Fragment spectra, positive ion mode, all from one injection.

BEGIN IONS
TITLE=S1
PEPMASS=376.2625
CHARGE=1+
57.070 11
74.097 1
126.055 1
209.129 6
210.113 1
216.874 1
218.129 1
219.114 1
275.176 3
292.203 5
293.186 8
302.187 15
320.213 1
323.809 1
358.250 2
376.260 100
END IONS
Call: Fragments with one fitting formula: 126.055 C6H8NO2+, 74.097 C4H12N+, 57.070 C4H9+. No confident formula. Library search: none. Retention time: 10.9 min.

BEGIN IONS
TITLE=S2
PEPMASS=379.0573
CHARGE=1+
91.889 6
117.058 3
118.065 52 C8H8N+
190.998 6 C10H7S2+
191.994 5 C9H6NS2+
218.994 9 C11H7OS2+
228.012 3
234.005 20 C11H8NOS2+
261.971 3
262.000 100 C12H8NO2S2+
290.924 2
323.244 2
379.055 6 C20H15N2O2S2+ precursor
END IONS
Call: Likely formula C20H14N2O2S2 ([M+H]+, ion C20H15N2O2S2+). (p = 0.72). Retention time: 11.0 min.

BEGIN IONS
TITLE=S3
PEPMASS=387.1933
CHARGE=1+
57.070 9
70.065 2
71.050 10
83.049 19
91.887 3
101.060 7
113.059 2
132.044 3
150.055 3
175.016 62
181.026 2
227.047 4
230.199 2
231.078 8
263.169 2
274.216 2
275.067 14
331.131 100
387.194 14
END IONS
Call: Best ion formula, uncertain: C21H27N2O5+. Retention time: 11.0 min.

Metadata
Source given for the study: 818|Bacteroides thetaiotaomicron
Mass spectrometer: Q Exactive
Extract: C18 SPE, methanol-water (1:1)
Time: 72 h
Treatment: Cheese extract
Method: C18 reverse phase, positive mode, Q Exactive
Medium: PSB
Dataset: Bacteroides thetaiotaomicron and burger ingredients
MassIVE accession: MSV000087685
